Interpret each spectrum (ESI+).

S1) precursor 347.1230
193.0760:261 (C13H9N2+ loss of C4H10O6)
195.0908:351 (C13H11N2+ loss of C4H8O6)
211.0854:967
239.0807:405 (C14H11N2O2+ loss of C3H8O4)
265.0978:234 (C16H13N2O2+ loss of CH6O4)
283.1080:404 (C16H15N2O3+ loss of CH2O2 + H2O)
293.0906:412 (C17H13N2O3+ loss of 3 H2O)
301.1169:848 (C16H17N2O4+ loss of CH2O2)
311.1021:810 (C17H15N2O4+ loss of 2 H2O)
329.1153:999
Annotation?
Likely formula C17H18N2O6 ([M+H]+, ion C17H19N2O6+). Estimated probability 0.98. Retention time: 2.9 min.
Chance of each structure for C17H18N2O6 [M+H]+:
0.14 O=C(O)c1cc2c([nH]c3ccccc32)c(C(O)CC(O)C(O)CO)n1 (in silico)
0.86 other

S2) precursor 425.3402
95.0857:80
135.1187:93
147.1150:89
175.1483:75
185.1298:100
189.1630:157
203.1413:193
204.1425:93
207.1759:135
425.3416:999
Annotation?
Best ion formula, uncertain: C29H45O2+. Retention time: 6.9 min.

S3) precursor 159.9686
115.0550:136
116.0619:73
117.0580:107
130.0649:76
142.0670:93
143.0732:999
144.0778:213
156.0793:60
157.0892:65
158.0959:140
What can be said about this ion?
No confident match or formula. Retention time: 2.6 min.

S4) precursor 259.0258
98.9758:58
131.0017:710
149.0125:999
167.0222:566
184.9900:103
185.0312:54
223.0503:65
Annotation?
Reads as metal adduct ion. Estimated probability 0.82. Retention time: 2.8 min.

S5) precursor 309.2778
107.0854:191 (C8H11+)
109.1014:183 (C8H13+)
121.1002:190 (C9H13+ loss of C11H24O2)
135.1166:238 (C10H15+ loss of C10H22O2)
149.1328:435 (C11H17+ loss of C9H20O2)
163.1480:999 (C12H19+ loss of C8H18O2)
164.1508:153
191.1789:231 (C14H23+ loss of C6H14O2)
205.1950:315 (C15H25+ loss of C5H12O2)
291.2668:175 (C20H35O+ loss of H2O)
Identity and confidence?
Tentatively Sclareol, C=CC(C)(O)CCC1C(C)(O)CCC2C(C)(C)CCCC21C (C20H36O2, [M+H]+). Class: Prenol lipids. Estimated probability 0.57. Retention time: 7.6 min.
Chance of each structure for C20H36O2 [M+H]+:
0.57 Sclareol, C=CC(C)(O)CCC1C(C)(O)CCC2C(C)(C)CCCC21C
0.04 CC1(CCO)CCC2C(C)(CCC3C(C)(C)CCCC32C)O1
0.04 CC(O)C1(C)CCC2C(C)(CCC3C(C)(C)CCCC32C)O1 (in silico)
0.35 other

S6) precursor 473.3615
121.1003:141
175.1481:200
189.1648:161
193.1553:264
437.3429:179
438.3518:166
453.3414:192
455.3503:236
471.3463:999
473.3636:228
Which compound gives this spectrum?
Composition C30H49O4+; not identified further. Retention time: 6.2 min.

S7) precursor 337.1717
70.0661:248
114.1018:534 (C5H12N3+)
116.0701:489 (C5H10NO2+)
130.0963:310
158.0897:303
175.1193:400 (C6H15N4O2+ loss of C6H10O5)
198.1113:298 (C8H14N4O2+•)
242.1031:328 (C11H16NO5+ loss of CH9N3O2)
260.1113:273 (C9H16N4O5+•)
337.1716:999 (precursor)
What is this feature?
Best ion formula, uncertain: C12H25N4O7+. Class: Carboxylic acids and derivatives. Estimated probability 0.53. Retention time: 0.2 min.
Chance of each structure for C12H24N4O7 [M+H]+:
0.30 NC(N)=NCCCC(NCC(=O)C(O)C(O)C(O)CO)C(=O)O
0.12 N2-Fructopyranosylarginine, N=C(N)NCCCC(NCC1(O)OCC(O)C(O)C1O)C(=O)O
0.58 other

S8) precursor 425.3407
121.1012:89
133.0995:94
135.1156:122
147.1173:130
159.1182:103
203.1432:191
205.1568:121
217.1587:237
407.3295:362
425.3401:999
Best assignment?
Best ion formula, uncertain: C29H45O2+. The call may need more than this one scan. Retention time: 7.3 min.

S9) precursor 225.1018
167.0608:51 (C11H7N2+ loss of C3H6O)
168.0673:70
169.0761:494 (C11H9N2+ loss of C3H4O)
170.0803:49
180.0806:52 (C13H10N+ loss of CH3NO)
205.0755:45
206.0838:931 (C14H10N2+•)
207.0906:999
208.0947:102
225.1019:652 (precursor)
Which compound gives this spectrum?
Composition C14H13N2O+; not identified further. Estimated probability 1.00. Retention time: 5.6 min.

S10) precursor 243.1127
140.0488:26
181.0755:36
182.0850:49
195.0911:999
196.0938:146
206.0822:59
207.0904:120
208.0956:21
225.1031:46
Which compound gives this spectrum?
Ranked ion formulas (unconfirmed): C14H15N2O2+ (score 0.93, explains 48%). The first would be C14H14N2O2 as [M+H]+. If C14H15N2O2+: peaks explained: 225.1031 C14H13N2O+, 195.0911 C13H11N2+. Retention time: 3.1 min.

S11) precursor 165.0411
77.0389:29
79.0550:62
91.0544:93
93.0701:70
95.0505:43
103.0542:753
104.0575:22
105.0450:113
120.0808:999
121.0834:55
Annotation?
Small ions: 91.0544 C7H7+. Retention time: 0.6 min.

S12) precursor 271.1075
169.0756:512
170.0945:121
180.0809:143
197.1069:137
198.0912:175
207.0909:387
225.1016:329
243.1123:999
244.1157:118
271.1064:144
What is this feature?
Reads as calcium adduct ion (CaC9H19N4O3+). Estimated probability 0.57. Retention time: 3.6 min.

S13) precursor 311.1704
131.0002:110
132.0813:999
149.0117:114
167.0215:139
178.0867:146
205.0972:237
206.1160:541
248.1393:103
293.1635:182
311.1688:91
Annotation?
Ranked ion formulas (unconfirmed): C14H23N4O4+ (score 0.65, explains 65%). The first would be C14H22N4O4 as [M+H]+. If C14H23N4O4+: peaks explained: 248.1393 C13H18N3O2+, 205.0972 C11H13N2O2+, 178.0867 C10H12NO2+, 132.0813 C9H10N+. Retention time: 2.8 min.

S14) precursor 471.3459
119.0855:145 (C9H11+)
189.1645:552 (C14H21+)
205.1583:144 (C14H21O+)
207.1743:985 (C14H23O+)
208.1774:296
219.1375:152 (C14H19O2+)
245.1536:999 (C16H21O2+)
249.1482:352 (C15H21O3+)
453.3387:310
471.3477:457 (precursor)
Which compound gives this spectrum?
Likely formula C30H46O4 ([M+H]+, ion C30H47O4+). Class: Prenol lipids. Estimated probability 0.88. Retention time: 6.1 min.

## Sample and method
Source given for the study: food metagenome
Acquired on: maXis
Preparation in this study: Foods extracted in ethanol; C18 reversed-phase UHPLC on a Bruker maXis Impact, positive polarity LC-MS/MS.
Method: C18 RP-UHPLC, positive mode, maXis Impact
Extract: ethanol
Dose: 10x dilution
Material: food
Dataset: FOOD Project - Plate 1
Keywords: Global FoodOmics, plate_1, simple and complex
